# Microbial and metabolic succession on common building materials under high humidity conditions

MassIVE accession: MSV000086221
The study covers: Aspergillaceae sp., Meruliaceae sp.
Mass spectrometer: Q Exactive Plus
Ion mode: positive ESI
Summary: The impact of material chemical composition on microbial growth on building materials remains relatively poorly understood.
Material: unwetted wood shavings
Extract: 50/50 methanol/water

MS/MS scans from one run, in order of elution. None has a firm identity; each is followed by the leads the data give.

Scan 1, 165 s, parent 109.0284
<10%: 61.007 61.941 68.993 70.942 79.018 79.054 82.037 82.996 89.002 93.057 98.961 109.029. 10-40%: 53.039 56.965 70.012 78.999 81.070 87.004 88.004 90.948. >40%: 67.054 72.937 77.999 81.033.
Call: Ion formula C6H5O2+; adduct and structure open. Some main peaks are unassigned, so the spectrum may be mixed.

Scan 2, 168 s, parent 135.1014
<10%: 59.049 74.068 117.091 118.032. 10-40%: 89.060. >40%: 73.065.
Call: Likely 2-(2-Ethoxyethoxy)ethanol, CCOCCOCCO (C6H14O3, [M+H]+). (p = 0.80).
Ranked candidates for C6H14O3 [M+H]+: 2-(2-Ethoxyethoxy)ethanol, CCOCCOCCO (0.80); other (0.20)
Fragment ions: 73.065 C4H9O+ (*CCOCC); 89.060 C4H9O2+ (C2H6O lost)

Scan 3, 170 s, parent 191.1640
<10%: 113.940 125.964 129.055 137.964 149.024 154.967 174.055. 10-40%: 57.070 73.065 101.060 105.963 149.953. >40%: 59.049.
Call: Likely formula C10H22O3 ([M+H]+, ion C10H23O3+). Class: Organooxygen compounds. (p = 0.81).
Ranked candidates for C10H22O3 [M+H]+: 1-(1-butoxypropan-2-yloxy)propan-2-ol, CCCCOCC(C)OCC(C)O (0.18); 2-(2-butoxypropoxy)propan-1-ol, CCCCOC(C)COC(C)CO (0.05); other (0.77)
Fragment ions: 57.070 C4H9+; 59.049 C3H7O+; 73.065 C4H9O+; 101.060 C5H9O2+ (C5H14O lost)

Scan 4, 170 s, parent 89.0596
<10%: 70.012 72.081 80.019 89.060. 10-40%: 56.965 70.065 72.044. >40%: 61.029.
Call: Precursor loses C2H4 to 61.029. Low-mass fragments fit 61.029 C2H5O2+.

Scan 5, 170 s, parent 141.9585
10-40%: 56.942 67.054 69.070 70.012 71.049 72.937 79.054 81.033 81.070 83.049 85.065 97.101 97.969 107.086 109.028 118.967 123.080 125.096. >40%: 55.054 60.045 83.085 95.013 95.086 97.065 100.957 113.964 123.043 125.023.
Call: Reads as iron adduct ion (FeC3H4NO2+). (p = 0.97)

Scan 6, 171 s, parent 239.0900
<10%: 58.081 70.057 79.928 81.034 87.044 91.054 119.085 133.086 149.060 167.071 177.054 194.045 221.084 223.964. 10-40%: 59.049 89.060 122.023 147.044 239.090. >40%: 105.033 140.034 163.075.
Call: Tentatively Lactone G (AA-DEG), O=C1CCCCC(=O)OCCOCCO1 (C10H16O5, [M+Na]+). This ion alone may not settle the call. (p = 0.53).
Fragment ions: 59.049 C3H7O+; 87.044 C4H7O2+; 89.060 C4H9O2+; 91.054 C7H7+; 105.033 C7H5O+; 119.085 C9H11+; 133.086 C6H13O3+; 147.044 C9H7O2+ (CH9NaO3 lost); 149.060 C9H9O2+ (CH7NaO3 lost); 163.075 C10H11O2+ (H5NaO3 lost); 239.090 C10H16NaO5+ (precursor)

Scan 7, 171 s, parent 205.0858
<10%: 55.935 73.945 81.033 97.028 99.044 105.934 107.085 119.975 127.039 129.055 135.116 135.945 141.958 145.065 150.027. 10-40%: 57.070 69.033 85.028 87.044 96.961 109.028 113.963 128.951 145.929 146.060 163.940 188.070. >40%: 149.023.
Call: Tentative composition C12H13O3+. (p = 0.77).
Ranked candidates for C12H14O4 [M+H-H2O]+: Monobutyl phthalate, CCCCOC(=O)c1ccccc1C(=O)O (0.15); other (0.85)
Fragment ions: 57.070 C4H9+; 69.033 C4H5O+; 81.033 C5H5O+; 85.028 C4H5O2+; 87.044 C4H7O2+; 97.028 C5H5O2+; 99.044 C5H7O2+; 107.085 C8H11+ (C4H2O3 lost); 109.028 C6H5O2+ (C6H8O lost); 127.039 C6H7O3+ (C6H6 lost); 129.055 C6H9O3+ (C6H4 lost); 145.065 C10H9O+ (C2H4O2 lost); 149.023 C8H5O3+ (C4H8 lost)

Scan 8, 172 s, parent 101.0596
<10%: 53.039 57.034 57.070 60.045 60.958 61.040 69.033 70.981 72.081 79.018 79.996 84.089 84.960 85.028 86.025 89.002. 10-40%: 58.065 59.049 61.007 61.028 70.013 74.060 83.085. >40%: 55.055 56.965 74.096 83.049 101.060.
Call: Ion formula C5H9O2+; adduct and structure open. May be an in-source fragment.

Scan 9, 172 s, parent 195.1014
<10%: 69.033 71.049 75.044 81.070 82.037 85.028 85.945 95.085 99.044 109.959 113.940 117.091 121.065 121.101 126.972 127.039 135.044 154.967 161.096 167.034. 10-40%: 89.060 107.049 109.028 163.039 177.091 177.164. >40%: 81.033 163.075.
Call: Likely formula C11H14O3 ([M+H]+, ion C11H15O3+). (p = 0.80).
Fragment ions: 69.033 C4H5O+; 71.049 C4H7O+; 75.044 C3H7O2+; 81.033 C5H5O+; 85.028 C4H5O2+; 95.085 C7H11+; 99.044 C5H7O2+ (C6H8O lost); 107.049 C7H7O+ (C4H8O2 lost); 109.028 C6H5O2+ (C5H10O lost); 121.101 C9H13+ (C2H2O3 lost); 127.039 C6H7O3+ (C5H8 lost); 135.044 C8H7O2+ (C3H8O lost); 163.075 C10H11O2+ (CH4O lost); 177.091 C11H13O2+ (H2O lost)

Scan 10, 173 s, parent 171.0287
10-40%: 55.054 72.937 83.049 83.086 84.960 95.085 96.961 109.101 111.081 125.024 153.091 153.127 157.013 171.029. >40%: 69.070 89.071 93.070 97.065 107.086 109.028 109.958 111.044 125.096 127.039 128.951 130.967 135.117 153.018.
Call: Likely formula C7H6O5 ([M+H]+, ion C7H7O5+). Some main peaks are unassigned, so the spectrum may be mixed.

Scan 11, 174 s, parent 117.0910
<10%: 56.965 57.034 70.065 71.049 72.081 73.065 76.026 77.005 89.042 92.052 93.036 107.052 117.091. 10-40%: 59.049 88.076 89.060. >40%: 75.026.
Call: Ion formula C6H13O2+; adduct and structure open. May be an in-source fragment. Some main peaks are unassigned, so the spectrum may be mixed.

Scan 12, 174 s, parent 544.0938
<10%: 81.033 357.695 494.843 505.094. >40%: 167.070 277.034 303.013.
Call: Formula candidates: C21H22NO16+ (score 0.67, explains 79%). Under C21H22NO16+: peaks explained: 277.034 C13H9O7+, 167.070 C9H11O3+, 81.033 C5H5O+.

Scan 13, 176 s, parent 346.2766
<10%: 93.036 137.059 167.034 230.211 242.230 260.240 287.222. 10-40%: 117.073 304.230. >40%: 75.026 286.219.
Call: Precursor loses C3H6 to 304.230. Formula candidates: C19H40NO2S+ (score 0.38, explains 78%).

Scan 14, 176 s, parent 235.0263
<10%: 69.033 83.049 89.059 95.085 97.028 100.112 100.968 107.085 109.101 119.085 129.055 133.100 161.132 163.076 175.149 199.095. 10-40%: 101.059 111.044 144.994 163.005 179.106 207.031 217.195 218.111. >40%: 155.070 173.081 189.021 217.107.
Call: Precursor loses CO to 207.031, CH2O2 to 189.021, SO3 to 155.070. Low-mass fragments fit 129.055 C6H9O3+, 111.044 C6H7O2+, 95.085 C7H11+, 89.059 C4H9O2+, 83.049 C5H7O+, 69.033 C4H5O+.

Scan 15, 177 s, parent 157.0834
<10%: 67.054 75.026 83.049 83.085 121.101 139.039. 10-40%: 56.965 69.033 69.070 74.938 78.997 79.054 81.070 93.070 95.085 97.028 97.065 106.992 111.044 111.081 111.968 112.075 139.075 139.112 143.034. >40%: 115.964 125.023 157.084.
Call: Tentative composition C6H14NaO3+. A better scan would help confirm this. Some main peaks are unassigned, so the spectrum may be mixed.
